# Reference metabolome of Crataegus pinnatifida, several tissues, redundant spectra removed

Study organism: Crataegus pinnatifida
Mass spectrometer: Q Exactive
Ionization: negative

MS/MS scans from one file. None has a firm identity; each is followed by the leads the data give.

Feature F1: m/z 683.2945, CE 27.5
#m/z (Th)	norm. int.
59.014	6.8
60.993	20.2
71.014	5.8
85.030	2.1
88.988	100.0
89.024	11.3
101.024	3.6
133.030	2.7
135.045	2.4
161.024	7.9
By mass alone: 89.024 C3H5O3-, 71.014 C3H3O2-, 59.014 C2H3O2-.

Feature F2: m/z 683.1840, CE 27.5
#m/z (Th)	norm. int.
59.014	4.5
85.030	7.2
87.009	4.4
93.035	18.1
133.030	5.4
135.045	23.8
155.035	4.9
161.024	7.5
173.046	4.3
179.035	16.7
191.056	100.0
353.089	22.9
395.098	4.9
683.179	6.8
Likely formula C30H36O18 ([M-H]-, ion C30H35O18-). (p = 0.86)

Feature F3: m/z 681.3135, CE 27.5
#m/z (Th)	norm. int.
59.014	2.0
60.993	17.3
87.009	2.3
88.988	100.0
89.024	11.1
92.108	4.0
By mass alone: 89.024 C3H5O3-. Candidate ion formulas, none certain: C34H49O14-, score 0.66; C35H45N4O10-, score 0.10. The first would be C34H50O14 as [M-H]-.

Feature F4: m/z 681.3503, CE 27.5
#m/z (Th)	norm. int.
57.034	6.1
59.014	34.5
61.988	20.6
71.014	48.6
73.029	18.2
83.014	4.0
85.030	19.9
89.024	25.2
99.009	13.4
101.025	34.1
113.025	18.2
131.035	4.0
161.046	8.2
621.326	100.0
By mass alone: 101.025 C4H5O3-, 89.024 C3H5O3-, 85.030 C4H5O2-, 71.014 C3H3O2-, 59.014 C2H3O2-. Commonly read as 89.024 (lactate), though other structures fit.

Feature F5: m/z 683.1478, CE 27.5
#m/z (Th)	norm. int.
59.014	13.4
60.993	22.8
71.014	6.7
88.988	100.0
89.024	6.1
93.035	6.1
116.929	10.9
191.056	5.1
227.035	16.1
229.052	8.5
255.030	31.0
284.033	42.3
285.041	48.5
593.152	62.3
Assigned ions: 593.152 C27H29O15-, 88.988 C2HO4-. Tentative composition C29H31O19-. (p = 0.59)

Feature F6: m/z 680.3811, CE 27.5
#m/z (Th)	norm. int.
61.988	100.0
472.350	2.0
Tentative composition C40H50N5O5-. (p = 0.79)

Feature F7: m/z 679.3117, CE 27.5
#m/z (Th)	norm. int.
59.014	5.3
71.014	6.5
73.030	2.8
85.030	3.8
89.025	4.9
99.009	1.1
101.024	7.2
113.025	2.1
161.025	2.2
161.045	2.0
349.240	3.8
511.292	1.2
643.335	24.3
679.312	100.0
Precursor loses HCl to 643.335. By mass alone: 101.024 C4H5O3-, 89.025 C3H5O3-, 85.030 C4H5O2-, 71.014 C3H3O2-, 59.014 C2H3O2-. Commonly read as 89.025 (lactate), though other structures fit.

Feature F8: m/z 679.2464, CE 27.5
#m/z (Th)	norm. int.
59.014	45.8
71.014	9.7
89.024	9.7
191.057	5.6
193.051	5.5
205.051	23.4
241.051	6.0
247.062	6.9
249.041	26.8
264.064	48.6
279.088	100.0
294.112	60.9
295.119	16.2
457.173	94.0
By mass alone: 89.024 C3H5O3-, 71.014 C3H3O2-, 59.014 C2H3O2-. Candidate ion formulas, none certain: C29H43O18-, score 0.70.

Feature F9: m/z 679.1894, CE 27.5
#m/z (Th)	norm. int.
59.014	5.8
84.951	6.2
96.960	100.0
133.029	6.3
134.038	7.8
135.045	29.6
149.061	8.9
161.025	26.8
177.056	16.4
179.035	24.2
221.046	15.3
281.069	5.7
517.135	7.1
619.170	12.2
Precursor loses C2H4O2 to 619.170. By mass alone: 59.014 C2H3O2-. Candidate ion formulas, none certain: C33H35N4O8S2-, score 0.10.

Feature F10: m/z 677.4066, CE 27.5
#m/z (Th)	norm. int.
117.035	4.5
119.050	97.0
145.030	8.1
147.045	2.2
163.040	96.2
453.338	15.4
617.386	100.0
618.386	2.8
Precursor loses C2H4O2 to 617.386. Peaks explained: 617.386 C39H53O6-, 119.050 C8H7O-. Tentative composition C41H57O8-. (p = 0.74)

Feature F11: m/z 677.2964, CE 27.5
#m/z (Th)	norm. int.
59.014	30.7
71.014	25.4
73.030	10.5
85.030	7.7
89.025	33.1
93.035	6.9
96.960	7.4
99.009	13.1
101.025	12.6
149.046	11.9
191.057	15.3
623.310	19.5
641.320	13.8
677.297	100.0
Precursor loses HCl to 641.320. By mass alone: 101.025 C4H5O3-, 99.009 C4H3O3-, 89.025 C3H5O3-, 71.014 C3H3O2-, 59.014 C2H3O2-. Commonly read as 89.025 (lactate), though other structures fit.

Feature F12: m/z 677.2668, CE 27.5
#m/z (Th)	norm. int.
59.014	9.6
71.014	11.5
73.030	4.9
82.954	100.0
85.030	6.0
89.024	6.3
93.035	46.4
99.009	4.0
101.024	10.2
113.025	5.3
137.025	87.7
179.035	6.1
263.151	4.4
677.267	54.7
By mass alone: 101.024 C4H5O3-, 93.035 C6H5O-, 89.024 C3H5O3-, 71.014 C3H3O2-, 59.014 C2H3O2-. Commonly read as 93.035 (phenolate), though other structures fit.

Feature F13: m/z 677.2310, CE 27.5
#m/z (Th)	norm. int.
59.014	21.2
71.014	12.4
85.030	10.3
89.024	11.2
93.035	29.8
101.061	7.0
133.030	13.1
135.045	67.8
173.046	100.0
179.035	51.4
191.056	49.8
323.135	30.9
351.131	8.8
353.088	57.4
By mass alone: 173.046 C7H9O5-, 93.035 C6H5O-, 89.024 C3H5O3-, 71.014 C3H3O2-, 59.014 C2H3O2-. Commonly read as 93.035 (phenolate), though other structures fit. Candidate ion formulas, none certain: C29H41O18-, score 0.62.

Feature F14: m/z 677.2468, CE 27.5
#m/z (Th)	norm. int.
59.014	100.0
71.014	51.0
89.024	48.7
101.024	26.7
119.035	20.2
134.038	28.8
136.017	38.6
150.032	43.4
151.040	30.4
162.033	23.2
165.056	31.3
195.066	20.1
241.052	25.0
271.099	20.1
By mass alone: 119.035 C4H7O4-, 101.024 C4H5O3-, 89.024 C3H5O3-, 71.014 C3H3O2-, 59.014 C2H3O2-. Commonly read as 89.024 (lactate), though other structures fit.

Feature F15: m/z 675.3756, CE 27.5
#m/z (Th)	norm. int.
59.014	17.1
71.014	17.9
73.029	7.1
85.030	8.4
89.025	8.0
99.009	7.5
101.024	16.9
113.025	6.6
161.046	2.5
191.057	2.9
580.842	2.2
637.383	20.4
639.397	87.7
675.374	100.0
By mass alone: 101.024 C4H5O3-, 89.025 C3H5O3-, 85.030 C4H5O2-, 71.014 C3H3O2-, 59.014 C2H3O2-.

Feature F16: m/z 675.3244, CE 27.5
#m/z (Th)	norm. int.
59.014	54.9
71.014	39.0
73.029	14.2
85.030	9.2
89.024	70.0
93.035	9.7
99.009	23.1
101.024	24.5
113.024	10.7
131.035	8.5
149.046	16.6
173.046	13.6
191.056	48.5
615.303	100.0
Precursor loses C2H4O2 to 615.303. By mass alone: 101.024 C4H5O3-, 99.009 C4H3O3-, 89.024 C3H5O3-, 71.014 C3H3O2-, 59.014 C2H3O2-. Commonly read as 89.024 (lactate), though other structures fit. Candidate ion formulas, none certain: C32H51O15-, score 0.47.

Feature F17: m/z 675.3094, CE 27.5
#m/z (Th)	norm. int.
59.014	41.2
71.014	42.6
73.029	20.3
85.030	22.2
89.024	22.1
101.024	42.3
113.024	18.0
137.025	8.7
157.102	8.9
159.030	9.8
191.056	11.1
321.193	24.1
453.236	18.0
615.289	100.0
Precursor loses C2H4O2 to 615.289. Candidate ion formulas, none certain: C29H47N4O14-, score 0.58; C28H51O18-, score 0.29. The first would be C29H48N4O14 as [M-H]-. Assuming C29H47N4O14-: fragment formulas: 615.289 C27H43N4O12-, 71.014 C3H3O2-.

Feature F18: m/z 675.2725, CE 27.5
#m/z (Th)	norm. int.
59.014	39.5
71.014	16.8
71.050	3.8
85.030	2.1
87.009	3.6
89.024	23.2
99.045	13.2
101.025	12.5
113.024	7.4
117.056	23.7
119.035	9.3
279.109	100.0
By mass alone: 117.056 C5H9O3-, 99.045 C5H7O2-, 89.024 C3H5O3-, 71.014 C3H3O2-, 59.014 C2H3O2-. Commonly read as 89.024 (lactate), though other structures fit. Candidate ion formulas, none certain: C28H43N4O15-, score 0.15.

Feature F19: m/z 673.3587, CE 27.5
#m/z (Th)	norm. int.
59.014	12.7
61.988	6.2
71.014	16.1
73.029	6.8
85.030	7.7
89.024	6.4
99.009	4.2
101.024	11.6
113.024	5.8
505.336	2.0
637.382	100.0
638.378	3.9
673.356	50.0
Precursor loses HCl to 637.382. By mass alone: 101.024 C4H5O3-, 85.030 C4H5O2-, 73.029 C3H5O2-, 71.014 C3H3O2-, 59.014 C2H3O2-.

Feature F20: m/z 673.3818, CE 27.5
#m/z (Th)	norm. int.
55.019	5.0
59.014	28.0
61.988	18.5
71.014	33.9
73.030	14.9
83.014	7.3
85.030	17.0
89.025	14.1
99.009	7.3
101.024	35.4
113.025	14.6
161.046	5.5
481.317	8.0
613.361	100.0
Precursor loses C2H4O2 to 613.361. Tentative composition C34H57O13-. (p = 0.81)

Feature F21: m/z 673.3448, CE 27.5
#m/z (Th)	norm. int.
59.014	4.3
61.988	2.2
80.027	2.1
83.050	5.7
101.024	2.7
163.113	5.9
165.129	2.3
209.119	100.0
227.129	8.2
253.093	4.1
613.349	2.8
Likely the lipid MGDG 24:4;O4 (C33H54O14, [M-H]-). (p = 0.75)

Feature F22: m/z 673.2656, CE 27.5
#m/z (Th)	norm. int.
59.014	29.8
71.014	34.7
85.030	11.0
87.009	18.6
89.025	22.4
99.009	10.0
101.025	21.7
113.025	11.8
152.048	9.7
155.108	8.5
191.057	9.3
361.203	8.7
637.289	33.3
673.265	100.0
Precursor loses HCl to 637.289. By mass alone: 101.025 C4H5O3-, 89.025 C3H5O3-, 87.009 C3H3O3-, 71.014 C3H3O2-, 59.014 C2H3O2-. Commonly read as 89.025 (lactate), though other structures fit.

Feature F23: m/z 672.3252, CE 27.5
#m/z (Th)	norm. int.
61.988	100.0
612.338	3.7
Candidate ion formulas, none certain: C32H50NO14-, score 0.26.

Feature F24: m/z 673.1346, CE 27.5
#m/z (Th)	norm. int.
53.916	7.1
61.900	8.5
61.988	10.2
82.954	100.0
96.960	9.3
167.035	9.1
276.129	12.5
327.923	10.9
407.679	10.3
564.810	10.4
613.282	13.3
Likely inorganic or metal-containing ion. (p = 0.65)

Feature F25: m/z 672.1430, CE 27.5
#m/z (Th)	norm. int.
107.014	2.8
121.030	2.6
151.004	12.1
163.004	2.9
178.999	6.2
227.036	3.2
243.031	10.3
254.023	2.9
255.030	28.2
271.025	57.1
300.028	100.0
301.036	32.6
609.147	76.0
Candidate ion formulas, none certain: C27H30NO19-, score 0.30; C38H27NO9P-, score 0.10.

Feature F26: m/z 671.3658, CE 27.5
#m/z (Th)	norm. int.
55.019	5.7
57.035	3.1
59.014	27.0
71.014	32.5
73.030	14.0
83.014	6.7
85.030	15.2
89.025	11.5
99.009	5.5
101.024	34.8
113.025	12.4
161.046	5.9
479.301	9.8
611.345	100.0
Precursor loses C2H4O2 to 611.345. Tentative composition C34H55O13-. (p = 0.88)

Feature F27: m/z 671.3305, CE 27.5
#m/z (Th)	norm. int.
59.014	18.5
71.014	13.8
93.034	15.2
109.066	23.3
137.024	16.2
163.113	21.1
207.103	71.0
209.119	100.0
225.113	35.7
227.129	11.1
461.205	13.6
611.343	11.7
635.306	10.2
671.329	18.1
Tentative composition C33H51O14-. (p = 0.89)

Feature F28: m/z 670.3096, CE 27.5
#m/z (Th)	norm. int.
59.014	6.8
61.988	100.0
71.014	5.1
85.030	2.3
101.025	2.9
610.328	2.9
By mass alone: 71.014 C3H3O2-, 59.014 C2H3O2-.

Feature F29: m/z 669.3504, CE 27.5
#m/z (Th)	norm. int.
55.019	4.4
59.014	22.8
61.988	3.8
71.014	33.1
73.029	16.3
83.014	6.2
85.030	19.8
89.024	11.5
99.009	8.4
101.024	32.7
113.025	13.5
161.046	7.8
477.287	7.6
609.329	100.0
Precursor loses C2H4O2 to 609.329. Fragments: 609.329 C32H49O11-, 101.024 C4H5O3-, 85.030 C4H5O2-, 73.029 C3H5O2-, 71.014 C3H3O2-, 59.014 C2H3O2-. Tentative composition C34H53O13-. (p = 0.59)
